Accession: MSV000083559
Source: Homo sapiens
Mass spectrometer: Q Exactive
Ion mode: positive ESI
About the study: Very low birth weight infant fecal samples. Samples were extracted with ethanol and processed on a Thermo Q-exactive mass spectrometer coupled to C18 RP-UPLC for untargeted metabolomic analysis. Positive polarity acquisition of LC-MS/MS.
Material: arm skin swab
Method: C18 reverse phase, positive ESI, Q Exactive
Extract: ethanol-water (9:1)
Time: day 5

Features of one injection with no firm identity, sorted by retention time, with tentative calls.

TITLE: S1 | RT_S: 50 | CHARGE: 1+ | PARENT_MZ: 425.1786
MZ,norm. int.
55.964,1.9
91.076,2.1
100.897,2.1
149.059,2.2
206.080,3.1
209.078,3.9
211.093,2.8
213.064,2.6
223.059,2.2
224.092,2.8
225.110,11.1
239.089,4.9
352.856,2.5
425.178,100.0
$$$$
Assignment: Ion C19H30NaO9+, likely [M+Na]+ of C19H30O9; structure open. Another ion of the same compound would help confirm this.
Fragment ions: 149.059: C9H9O2+; 209.078: C9H14NaO4+; 211.093: C9H16NaO4+; 223.059: C11H11O5+; 225.110: C10H18NaO4+; 239.089: C10H16NaO5+; 425.178: C19H30NaO9+ (precursor)

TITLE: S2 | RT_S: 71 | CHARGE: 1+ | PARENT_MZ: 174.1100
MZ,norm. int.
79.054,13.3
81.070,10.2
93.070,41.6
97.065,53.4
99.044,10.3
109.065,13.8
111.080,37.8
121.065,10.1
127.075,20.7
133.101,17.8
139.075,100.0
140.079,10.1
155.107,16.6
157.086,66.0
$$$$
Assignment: Formula: undetermined. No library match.

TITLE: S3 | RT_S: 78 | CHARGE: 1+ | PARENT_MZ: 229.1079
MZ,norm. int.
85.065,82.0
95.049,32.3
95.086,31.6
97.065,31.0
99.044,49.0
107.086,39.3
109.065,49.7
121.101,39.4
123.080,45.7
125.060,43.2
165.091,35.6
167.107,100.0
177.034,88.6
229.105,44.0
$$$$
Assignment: Ion C11H17O5+, likely [M+H]+ of C11H16O5; structure open. A better scan would help confirm this.
Fragment ions: 85.065: C5H9O+; 95.049: C6H7O+; 95.086: C7H11+; 97.065: C6H9O+; 99.044: C5H7O2+; 107.086: C8H11+; 109.065: C7H9O+; 125.060: C7H9O2+; 165.091: C10H13O2+; 167.107: C10H15O2+; 229.105: C11H17O5+ (precursor)

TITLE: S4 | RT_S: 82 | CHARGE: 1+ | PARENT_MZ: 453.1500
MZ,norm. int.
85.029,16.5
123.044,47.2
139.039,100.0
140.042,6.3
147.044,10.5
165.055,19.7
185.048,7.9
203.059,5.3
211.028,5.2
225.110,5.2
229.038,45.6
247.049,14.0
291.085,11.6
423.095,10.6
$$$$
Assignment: By mass alone: 85.029 C4H5O2+. Tentative formulas, best first: C20H25N2O10+ (score 0.34, explains 89%). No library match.

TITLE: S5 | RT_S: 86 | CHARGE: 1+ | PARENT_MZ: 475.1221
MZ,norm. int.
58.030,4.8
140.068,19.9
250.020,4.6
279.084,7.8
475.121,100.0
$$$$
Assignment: The ion is C21H24NaO11+. Another ion of the same compound would help confirm this.

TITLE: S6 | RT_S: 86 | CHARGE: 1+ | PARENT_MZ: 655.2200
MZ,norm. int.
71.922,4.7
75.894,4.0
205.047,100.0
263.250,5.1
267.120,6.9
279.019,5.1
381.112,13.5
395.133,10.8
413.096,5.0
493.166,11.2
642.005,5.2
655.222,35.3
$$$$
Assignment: Ion C28H40NaO16+, likely [M+Na]+ of C28H40O16; structure open.
Fragment ions: 205.047: C9H10NaO4+; 267.120: C12H20NaO5+; 279.019: C5H11O13+; 493.166: C22H30NaO11+; 655.222: C28H40NaO16+ (precursor)

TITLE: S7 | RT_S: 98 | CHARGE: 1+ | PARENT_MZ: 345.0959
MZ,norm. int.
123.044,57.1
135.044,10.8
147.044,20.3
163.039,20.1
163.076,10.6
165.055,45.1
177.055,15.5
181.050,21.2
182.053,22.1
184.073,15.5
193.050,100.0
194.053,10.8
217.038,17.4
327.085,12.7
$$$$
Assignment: Ion C18H17O7+, likely [M+H]+ of C18H16O7; structure open.
Fragment ions: 123.044: C7H7O2+; 135.044: C8H7O2+; 147.044: C9H7O2+; 163.039: C9H7O3+; 163.076: C10H11O2+; 165.055: C9H9O3+; 177.055: C10H9O3+; 181.050: C9H9O4+; 184.073: C9H12O4+•; 193.050: C10H9O4+; 327.085: C18H15O6+

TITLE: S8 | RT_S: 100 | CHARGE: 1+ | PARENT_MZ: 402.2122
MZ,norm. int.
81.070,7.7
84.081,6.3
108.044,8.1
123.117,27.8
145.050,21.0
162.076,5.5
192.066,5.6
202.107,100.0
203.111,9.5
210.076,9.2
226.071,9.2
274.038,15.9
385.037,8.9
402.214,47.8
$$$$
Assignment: Ion C19H32NO8+, likely [M+H]+ of C19H31NO8; structure open. A better scan would help confirm this.
Fragment ions: 81.070: C6H9+; 84.081: C5H10N+; 108.044: C6H6NO+; 123.117: C9H15+; 145.050: C6H9O4+; 162.076: C6H12NO4+; 192.066: C10H10NO3+; 202.107: C9H16NO4+; 210.076: C10H12NO4+; 226.071: C10H12NO5+; 402.214: C19H32NO8+ (precursor)
Structure candidates for C19H31NO8 [M+H]+, most likely first: 0.17 CC1(C)CC(OC(=O)CCC(=O)O)CC(C)(C)N1CCOC(=O)CCC(=O)O (in silico); 0.83 something else

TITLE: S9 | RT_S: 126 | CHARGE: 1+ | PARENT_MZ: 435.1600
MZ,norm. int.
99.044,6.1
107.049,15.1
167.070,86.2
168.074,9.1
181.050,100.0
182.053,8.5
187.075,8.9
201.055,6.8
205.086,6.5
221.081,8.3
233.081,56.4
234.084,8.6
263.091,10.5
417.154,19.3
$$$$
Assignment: Tentative formulas, best first: C17H27N2O11+ (score 0.18, explains 91%). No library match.

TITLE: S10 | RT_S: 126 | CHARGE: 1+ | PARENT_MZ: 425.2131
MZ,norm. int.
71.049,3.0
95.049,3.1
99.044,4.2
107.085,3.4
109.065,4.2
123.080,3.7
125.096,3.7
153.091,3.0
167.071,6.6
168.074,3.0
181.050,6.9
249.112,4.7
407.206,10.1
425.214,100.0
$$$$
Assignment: By mass alone: 107.085 C8H11+, 99.044 C5H7O2+, 71.049 C4H7O+. Formula: undetermined. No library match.

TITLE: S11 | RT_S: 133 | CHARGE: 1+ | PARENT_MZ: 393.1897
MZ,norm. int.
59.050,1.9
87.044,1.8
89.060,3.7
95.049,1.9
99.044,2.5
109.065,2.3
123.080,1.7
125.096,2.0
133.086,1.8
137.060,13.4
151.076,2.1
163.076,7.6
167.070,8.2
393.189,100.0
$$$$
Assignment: Best ion formula, uncertain: C21H29O7+. Another ion of the same compound would help confirm this.
Fragment ions: 59.050: C3H7O+; 87.044: C4H7O2+; 89.060: C4H9O2+; 95.049: C6H7O+; 99.044: C5H7O2+; 109.065: C7H9O+; 133.086: C6H13O3+; 137.060: C8H9O2+; 151.076: C9H11O2+; 163.076: C10H11O2+; 167.070: C9H11O3+; 393.189: C21H29O7+ (precursor)

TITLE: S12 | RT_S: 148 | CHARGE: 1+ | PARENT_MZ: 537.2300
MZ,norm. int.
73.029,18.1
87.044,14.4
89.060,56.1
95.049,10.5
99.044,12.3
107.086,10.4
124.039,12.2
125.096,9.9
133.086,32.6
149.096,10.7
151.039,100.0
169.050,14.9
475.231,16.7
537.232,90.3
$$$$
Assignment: Best ion formula, uncertain: C27H37O11+. A better scan would help confirm this.
Fragment ions: 73.029: C3H5O2+; 87.044: C4H7O2+; 89.060: C4H9O2+; 95.049: C6H7O+; 99.044: C5H7O2+; 107.086: C8H11+; 133.086: C6H13O3+; 149.096: C10H13O+; 151.039: C8H7O3+; 169.050: C8H9O4+; 475.231: C26H35O8+; 537.232: C27H37O11+ (precursor)

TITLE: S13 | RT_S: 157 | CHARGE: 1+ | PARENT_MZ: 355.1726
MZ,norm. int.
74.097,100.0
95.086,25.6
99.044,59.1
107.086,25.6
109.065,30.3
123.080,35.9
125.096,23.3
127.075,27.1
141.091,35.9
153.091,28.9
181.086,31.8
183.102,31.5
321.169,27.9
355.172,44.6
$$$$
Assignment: By mass alone: 107.086 C8H11+, 95.086 C7H11+, 74.097 C4H12N+. Formula: undetermined. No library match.

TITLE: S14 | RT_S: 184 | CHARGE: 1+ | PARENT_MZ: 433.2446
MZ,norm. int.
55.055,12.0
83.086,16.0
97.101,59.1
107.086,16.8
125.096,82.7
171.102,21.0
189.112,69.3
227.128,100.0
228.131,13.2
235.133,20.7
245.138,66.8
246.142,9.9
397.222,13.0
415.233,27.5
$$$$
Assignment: Probably not a sample metabolite as such: magnesium adduct ion, MgC18H39N3O5S+.

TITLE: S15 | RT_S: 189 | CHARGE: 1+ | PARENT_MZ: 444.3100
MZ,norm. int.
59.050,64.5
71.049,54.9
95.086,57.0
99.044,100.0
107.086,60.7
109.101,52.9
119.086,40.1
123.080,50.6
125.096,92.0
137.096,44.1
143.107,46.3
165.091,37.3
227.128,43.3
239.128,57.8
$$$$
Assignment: Tentative formulas, best first: C27H42NO4+ (score 0.73, explains 100%). If C27H42NO4+: main product ions: 239.128 C13H19O4+, 227.128 C12H19O4+, 165.091 C10H13O2+, 143.107 C8H15O2+, 137.096 C9H13O+, 119.086 C9H11+, 109.101 C8H13+, 107.086 C8H11+, 99.044 C5H7O2+, 95.086 C7H11+, 71.049 C4H7O+, 59.050 C3H7O+. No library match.
